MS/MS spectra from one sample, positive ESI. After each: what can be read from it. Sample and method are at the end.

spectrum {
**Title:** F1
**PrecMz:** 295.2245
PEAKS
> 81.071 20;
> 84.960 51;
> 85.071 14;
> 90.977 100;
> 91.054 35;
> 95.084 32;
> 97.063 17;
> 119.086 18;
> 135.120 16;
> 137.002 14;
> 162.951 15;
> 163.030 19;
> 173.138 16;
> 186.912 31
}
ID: Low-mass fragments fit 91.054 C7H7+. Commonly read as 91.054 (benzyl or tropylium), though other structures fit. It comes off at 343 s.

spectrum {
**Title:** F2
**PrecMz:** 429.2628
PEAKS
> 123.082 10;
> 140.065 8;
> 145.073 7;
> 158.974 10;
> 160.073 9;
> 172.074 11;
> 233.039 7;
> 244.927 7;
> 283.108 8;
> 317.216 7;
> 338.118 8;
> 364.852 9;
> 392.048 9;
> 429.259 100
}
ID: Ion formula probably C24H38NaO5+. This scan alone may not settle the call. It comes off at 265 s.

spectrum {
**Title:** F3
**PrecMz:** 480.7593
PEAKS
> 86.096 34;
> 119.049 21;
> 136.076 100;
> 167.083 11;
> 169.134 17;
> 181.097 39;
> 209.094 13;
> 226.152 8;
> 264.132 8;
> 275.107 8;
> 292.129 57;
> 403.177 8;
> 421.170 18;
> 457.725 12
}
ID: Low-mass fragments fit 169.134 C9H17N2O+, 136.076 C8H10NO+, 86.096 C5H12N+. Commonly read as 136.076 (tyrosine immonium), 86.096 (leucine or isoleucine immonium), though other structures fit. It comes off at 202 s.

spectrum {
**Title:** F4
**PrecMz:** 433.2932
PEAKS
> 95.085 13 = C7H11+;
> 107.086 24 = C8H11+;
> 147.117 25 = C11H15+;
> 149.136 12;
> 161.133 15 = C12H17+;
> 235.166 12 = C13H24NaO2+ (C11H18O3 lost);
> 237.184 12;
> 275.200 14 = C18H27O2+ (C6H15NaO3 lost);
> 357.278 100;
> 358.279 18;
> 395.229 16;
> 413.232 40;
> 414.239 23;
> 431.246 67
}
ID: Ion formula probably C24H42NaO5+. Another ion of the same compound would help confirm this. (p = 0.89). It comes off at 358 s.

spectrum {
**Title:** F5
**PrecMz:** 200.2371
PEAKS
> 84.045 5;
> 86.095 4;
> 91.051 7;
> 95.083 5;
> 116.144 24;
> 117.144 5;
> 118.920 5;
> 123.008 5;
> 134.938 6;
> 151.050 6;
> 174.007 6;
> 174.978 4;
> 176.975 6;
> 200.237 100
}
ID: Ion formula probably C13H30N+. It comes off at 230 s.

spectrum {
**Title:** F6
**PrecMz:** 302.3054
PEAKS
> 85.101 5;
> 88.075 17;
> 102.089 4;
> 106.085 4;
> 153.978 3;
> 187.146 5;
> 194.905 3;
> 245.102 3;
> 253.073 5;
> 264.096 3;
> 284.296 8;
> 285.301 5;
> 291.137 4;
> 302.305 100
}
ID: Composition C18H40NO2+; not identified further. It comes off at 306 s.

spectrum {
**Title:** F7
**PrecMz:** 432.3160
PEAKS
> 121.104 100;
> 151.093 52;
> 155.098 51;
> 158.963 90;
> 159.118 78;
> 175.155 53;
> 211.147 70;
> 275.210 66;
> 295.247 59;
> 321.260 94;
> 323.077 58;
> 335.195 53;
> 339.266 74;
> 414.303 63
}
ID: Low-mass fragments fit 159.118 C12H15+. It comes off at 305 s.

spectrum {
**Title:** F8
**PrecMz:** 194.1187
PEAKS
> 107.050 71 = C7H7O+ (C4H9NO lost);
> 108.054 5;
> 109.905 8;
> 110.058 9;
> 128.038 8;
> 132.992 10;
> 135.044 100 = C8H7O2+ (C3H9N lost);
> 136.049 11;
> 140.986 7;
> 147.051 6;
> 148.094 8;
> 153.142 8;
> 192.100 8;
> 194.116 18 = C11H16NO2+ precursor
}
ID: Composition C11H16NO2+; not identified further. This scan alone may not settle the call. (p = 0.96). It comes off at 289 s.
Possible structures for C11H16NO2 [M]+ (probability): (4-carboxyphenyl)methyl-trimethylazanium, C[N+](C)(C)Cc1ccc(C(=O)O)cc1 (24%) | not listed (76%)

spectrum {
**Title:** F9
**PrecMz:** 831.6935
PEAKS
> 98.985 5;
> 124.998 5 = C4HN2O3+;
> 133.994 6;
> 184.073 100 = C5H15NO4P+;
> 185.077 12;
> 216.922 5;
> 226.949 8;
> 328.096 6;
> 437.264 32;
> 438.206 5;
> 438.266 12;
> 469.183 6;
> 482.157 6;
> 655.607 5
}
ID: Ion formula probably C47H96N2O7P+. (p = 0.74). It comes off at 362 s.

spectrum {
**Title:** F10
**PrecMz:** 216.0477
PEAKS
> 128.061 11;
> 129.069 3;
> 145.066 4;
> 154.064 3;
> 161.042 8 = C10H9S+ (C2HNO lost);
> 171.028 8;
> 173.030 6 = C10H7NS+•;
> 183.068 4 = C12H9NO+•;
> 188.055 4;
> 189.035 5;
> 198.036 9 = C12H8NS+ (H2O lost);
> 201.024 38 = C11H7NOS+•;
> 202.025 4;
> 216.048 100 = C12H10NOS+ precursor
}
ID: C12H10NOS+; most likely C12H9NOS as [M+H]+. No structure assigned. This scan alone may not settle the call. (p = 0.77). It comes off at 261 s.

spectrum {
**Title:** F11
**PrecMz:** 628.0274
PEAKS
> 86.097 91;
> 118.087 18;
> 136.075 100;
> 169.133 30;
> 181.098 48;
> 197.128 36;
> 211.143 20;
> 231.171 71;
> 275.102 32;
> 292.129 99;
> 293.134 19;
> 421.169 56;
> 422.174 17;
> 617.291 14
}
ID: Low-mass fragments fit 118.087 C5H12NO2+, 86.097 C5H12N+. Commonly read as 86.097 (leucine or isoleucine immonium), though other structures fit. It comes off at 200 s.

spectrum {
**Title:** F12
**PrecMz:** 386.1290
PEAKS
> 106.068 12 = C4H12NS+;
> 108.044 21 = C6H6NO+;
> 169.924 12;
> 182.913 9;
> 184.075 10;
> 187.007 9;
> 194.930 12;
> 196.015 11;
> 215.096 9 = C8H15N4OS+ (C10H5NO2 lost);
> 229.109 100 = C12H13N4O+ (C6H7NO2S lost);
> 230.115 23 = C12H14N4O+•;
> 231.126 51 = C14H17NO2+•;
> 265.129 17 = C12H17N4O3+ (C6H3NS lost);
> 386.125 58 = C18H20N5O3S+ precursor
}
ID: Ion formula probably C18H20N5O3S+. (p = 0.77). It comes off at 302 s.

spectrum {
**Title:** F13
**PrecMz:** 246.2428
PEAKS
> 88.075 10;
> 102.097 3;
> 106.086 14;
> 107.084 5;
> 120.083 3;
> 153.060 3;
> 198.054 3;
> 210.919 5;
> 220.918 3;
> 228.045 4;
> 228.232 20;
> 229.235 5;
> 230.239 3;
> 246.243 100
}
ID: Composition C14H32NO2+; not identified further. It comes off at 218 s.

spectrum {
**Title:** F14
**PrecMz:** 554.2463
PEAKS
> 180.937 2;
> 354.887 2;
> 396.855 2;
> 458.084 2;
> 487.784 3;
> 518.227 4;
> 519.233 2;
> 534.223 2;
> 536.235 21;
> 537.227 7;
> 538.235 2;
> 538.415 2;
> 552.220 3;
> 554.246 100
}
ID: Mass differences fit H2O to 536.235, 2 H2O to 518.227. It comes off at 239 s.

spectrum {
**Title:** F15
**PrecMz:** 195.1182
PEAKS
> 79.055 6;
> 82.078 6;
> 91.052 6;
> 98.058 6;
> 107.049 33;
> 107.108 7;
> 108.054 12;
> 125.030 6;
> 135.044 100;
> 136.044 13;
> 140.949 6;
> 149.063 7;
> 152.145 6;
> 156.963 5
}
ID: Mass differences fit C3H9N to 136.044. It comes off at 316 s.

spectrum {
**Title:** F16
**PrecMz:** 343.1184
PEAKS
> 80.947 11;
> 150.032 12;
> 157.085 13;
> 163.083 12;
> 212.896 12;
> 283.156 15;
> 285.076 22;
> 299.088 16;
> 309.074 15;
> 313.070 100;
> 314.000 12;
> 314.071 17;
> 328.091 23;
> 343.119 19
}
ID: C19H19O6+; most likely C19H18O6 as [M+H]+. No structure assigned. It comes off at 298 s.

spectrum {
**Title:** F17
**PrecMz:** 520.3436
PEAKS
> 86.096 14 = C5H12N+;
> 87.101 9;
> 104.106 37 = C5H14NO+;
> 125.001 10 = C2H6O4P+;
> 166.060 6;
> 184.073 100 = C5H15NO4P+;
> 185.074 7;
> 431.245 10;
> 436.246 5 = C20H39NO7P+ (C6H12 lost);
> 449.256 23;
> 468.270 6;
> 477.251 12;
> 502.331 9 = C26H49NO6P+ (H2O lost);
> 520.344 8 = C26H51NO7P+ precursor
}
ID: A weak lead: LPC 18:2, C26H50NO7P, [M+H]+. This scan alone may not settle the call. (p = 0.53). It comes off at 361 s.

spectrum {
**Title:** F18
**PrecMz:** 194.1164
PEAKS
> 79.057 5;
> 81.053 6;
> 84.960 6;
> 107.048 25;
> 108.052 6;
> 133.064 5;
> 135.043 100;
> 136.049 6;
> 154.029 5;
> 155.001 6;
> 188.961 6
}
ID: Composition C11H16NO2+; not identified further. This scan alone may not settle the call. It comes off at 334 s.

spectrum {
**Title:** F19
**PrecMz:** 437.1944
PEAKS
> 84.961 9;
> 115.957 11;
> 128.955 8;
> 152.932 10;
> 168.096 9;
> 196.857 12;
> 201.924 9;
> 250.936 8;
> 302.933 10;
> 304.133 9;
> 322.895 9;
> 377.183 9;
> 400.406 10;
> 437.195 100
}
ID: Ion formula probably C24H30NaO6+. This scan alone may not settle the call. It comes off at 329 s.

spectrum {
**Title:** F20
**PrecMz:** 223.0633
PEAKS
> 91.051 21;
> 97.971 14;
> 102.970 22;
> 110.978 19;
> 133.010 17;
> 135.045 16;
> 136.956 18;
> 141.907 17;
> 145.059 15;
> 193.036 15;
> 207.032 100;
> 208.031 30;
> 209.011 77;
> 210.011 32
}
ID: Ion formula probably C9H19S3+. This scan alone may not settle the call. Some main peaks are unassigned, so the spectrum may be mixed. It comes off at 272 s.

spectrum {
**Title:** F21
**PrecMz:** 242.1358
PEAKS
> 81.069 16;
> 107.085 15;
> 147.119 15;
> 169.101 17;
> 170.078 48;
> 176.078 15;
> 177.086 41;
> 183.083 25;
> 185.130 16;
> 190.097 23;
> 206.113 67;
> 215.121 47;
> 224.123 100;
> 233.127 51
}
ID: Mass differences fit 2 H2O to 206.113. Low-mass fragments fit 81.069 C6H9+. It comes off at 294 s.

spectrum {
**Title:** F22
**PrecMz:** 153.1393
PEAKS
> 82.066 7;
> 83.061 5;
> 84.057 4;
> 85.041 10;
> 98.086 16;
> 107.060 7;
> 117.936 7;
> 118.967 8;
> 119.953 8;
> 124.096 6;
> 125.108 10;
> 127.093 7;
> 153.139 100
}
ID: Composition C9H17N2+; not identified further. This scan alone may not settle the call. It comes off at 346 s.

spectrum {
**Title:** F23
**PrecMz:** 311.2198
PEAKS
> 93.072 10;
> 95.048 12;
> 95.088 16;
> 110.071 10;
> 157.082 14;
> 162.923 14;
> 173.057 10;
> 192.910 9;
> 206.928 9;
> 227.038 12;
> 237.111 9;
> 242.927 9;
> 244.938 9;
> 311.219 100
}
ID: Ion formula probably C16H32NaO4+. Another ion of the same compound would help confirm this. It comes off at 313 s.

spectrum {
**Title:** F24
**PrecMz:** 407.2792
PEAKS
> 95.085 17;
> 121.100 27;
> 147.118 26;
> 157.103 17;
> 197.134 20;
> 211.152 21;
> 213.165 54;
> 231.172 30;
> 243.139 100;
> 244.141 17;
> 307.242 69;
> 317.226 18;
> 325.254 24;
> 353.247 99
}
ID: Composition C24H39O5+; not identified further. This scan alone may not settle the call. It comes off at 267 s.

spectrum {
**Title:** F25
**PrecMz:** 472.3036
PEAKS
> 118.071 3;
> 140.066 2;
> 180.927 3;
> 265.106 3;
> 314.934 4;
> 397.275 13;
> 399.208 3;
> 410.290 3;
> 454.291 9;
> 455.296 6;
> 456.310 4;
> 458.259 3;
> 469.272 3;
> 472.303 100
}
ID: [M+Na]+ of C26H43NO5; best candidate, uncertain: glycodeoxycholic acid, CC(CCC(=O)NCC(=O)O)C1CCC2C3CCC4CC(O)CCC4(C)C3CC(O)C12C. It comes off at 306 s.

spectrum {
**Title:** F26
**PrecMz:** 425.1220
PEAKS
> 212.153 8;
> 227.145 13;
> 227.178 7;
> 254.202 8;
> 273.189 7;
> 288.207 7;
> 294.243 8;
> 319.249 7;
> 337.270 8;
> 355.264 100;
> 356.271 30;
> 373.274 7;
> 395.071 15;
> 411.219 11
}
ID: Ion formula probably C21H22NaO8+. This scan alone may not settle the call. Some main peaks are unassigned, so the spectrum may be mixed. It comes off at 297 s.

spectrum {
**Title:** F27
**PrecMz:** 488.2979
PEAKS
> 227.143 1 = C16H19O+;
> 337.252 1;
> 395.268 1;
> 404.172 1;
> 412.276 1;
> 413.266 11 = C24H38NaO4+ (C2H5NO2 lost);
> 414.270 2;
> 424.251 1;
> 431.271 1;
> 452.275 1;
> 470.287 7 = C26H41NNaO5+ (H2O lost);
> 471.288 4;
> 486.270 1;
> 488.297 100 = C26H43NNaO6+ precursor
}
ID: Likely glycocholic acid, CC(CCC(=O)NCC(=O)O)C1CCC2C3C(O)CC4CC(O)CCC4(C)C3CC(O)C12C or a close isomer (C26H43NO6, [M+Na]+). Class: Steroids and steroid derivatives. (p = 0.77). It comes off at 255 s.
Possible structures for C26H43NO6 [M+Na]+ (probability): glycocholic acid, CC(CCC(=O)NCC(=O)O)C1CCC2C3C(O)CC4CC(O)CCC4(C)C3CC(O)C12C (37%) | CC(CCC(=O)NCC(=O)O)C1CCC2C3CC(O)C4CC(O)CCC4(C)C3CC(O)C12C (11%) | CC(CCC(=O)NCC(=O)O)C1CCC2C3(O)CCC4CC(O)CCC4(C)C3CC(O)C12C (5%) | not listed (47%)

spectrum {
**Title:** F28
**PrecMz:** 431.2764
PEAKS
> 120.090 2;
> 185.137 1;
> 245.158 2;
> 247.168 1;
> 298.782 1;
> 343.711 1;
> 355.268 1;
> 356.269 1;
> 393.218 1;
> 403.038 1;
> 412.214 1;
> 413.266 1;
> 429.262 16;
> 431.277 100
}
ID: Composition C24H40NaO5+; not identified further. It comes off at 290 s.

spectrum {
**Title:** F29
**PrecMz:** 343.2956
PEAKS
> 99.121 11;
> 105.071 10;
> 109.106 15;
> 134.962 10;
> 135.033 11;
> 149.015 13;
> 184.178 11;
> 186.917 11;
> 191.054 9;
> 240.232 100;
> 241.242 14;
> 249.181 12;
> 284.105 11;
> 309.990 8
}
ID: Composition C19H39N2O3+; not identified further. It comes off at 274 s.

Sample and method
Species: Cutibacterium acnes
MS platform: maXis
Material: bacterial culture
Strain: Propionibacterium acnes HL002PA1
Extract: methanol
Medium: fecal culture medium with bile salts
Time: 72 h anaerobic incubation
Method: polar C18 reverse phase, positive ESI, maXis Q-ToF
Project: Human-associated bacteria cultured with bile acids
